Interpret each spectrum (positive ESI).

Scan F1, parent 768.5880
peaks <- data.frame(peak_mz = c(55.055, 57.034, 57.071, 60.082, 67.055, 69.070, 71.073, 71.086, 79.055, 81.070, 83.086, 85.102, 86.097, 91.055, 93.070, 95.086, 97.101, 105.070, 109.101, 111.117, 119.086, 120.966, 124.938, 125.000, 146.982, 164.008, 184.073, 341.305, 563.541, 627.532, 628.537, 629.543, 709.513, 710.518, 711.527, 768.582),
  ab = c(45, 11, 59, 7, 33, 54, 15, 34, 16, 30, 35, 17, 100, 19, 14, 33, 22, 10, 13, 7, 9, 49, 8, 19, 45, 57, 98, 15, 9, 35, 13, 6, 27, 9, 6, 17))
Ion formula probably C44H83NO7P+. A better scan would help confirm this. Observed at 4.7 min.
Assigned peaks: 55.055 C4H7+; 57.034 C3H5O+; 57.071 C4H9+; 60.082 C3H10N+; 67.055 C5H7+; 69.070 C5H9+; 71.086 C5H11+; 79.055 C6H7+; 81.070 C6H9+; 83.086 C6H11+; 85.102 C6H13+; 86.097 C5H12N+; 91.055 C7H7+; 93.070 C7H9+; 95.086 C7H11+; 97.101 C7H13+; 105.070 C8H9+; 109.101 C8H13+; 111.117 C8H15+; 119.086 C9H11+; 125.000 C2H6O4P+; 184.073 C5H15NO4P+; 341.305 C21H41O3+; 563.541 C37H71O3+

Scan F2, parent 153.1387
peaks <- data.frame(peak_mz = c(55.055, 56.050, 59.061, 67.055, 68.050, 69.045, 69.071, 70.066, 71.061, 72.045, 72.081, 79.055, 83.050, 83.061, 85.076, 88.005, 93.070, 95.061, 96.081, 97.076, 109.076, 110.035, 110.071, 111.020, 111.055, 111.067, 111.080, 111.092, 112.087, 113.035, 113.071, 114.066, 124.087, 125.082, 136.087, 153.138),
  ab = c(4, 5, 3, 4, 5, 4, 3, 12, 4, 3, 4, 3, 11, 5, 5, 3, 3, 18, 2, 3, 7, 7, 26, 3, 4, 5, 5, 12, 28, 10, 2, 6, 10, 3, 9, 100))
Ion formula probably C9H17N2+. Observed at 4.7 min.

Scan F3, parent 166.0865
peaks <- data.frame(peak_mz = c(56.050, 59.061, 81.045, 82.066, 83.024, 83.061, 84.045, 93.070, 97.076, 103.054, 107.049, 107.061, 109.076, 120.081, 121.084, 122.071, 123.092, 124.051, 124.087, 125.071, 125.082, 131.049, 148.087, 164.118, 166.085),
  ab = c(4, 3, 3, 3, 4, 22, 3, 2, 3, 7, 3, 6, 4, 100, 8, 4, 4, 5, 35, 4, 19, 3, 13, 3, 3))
[M+H]+ of C9H11NO2, probably Phenylalanine, NC(Cc1ccccc1)C(=O)O. Class: Carboxylic acids and derivatives. Observed at 4.7 min.
Assigned peaks: 56.050 C3H6N+ (loss of C6H6O2); 103.054 C8H7+ (loss of CH5NO2); 120.081 C8H10N+ phenylalanine immonium; 166.085 C9H12NO2+ precursor
Structure candidates for C9H11NO2 [M+H]+, most likely first: Phenylalanine, NC(Cc1ccccc1)C(=O)O: 87%; other: 13%

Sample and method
MS platform: Q Exactive Plus
Sample: run type: blank; method: C8 reverse phase, positive mode ddMS2, Q Exactive Plus
Study: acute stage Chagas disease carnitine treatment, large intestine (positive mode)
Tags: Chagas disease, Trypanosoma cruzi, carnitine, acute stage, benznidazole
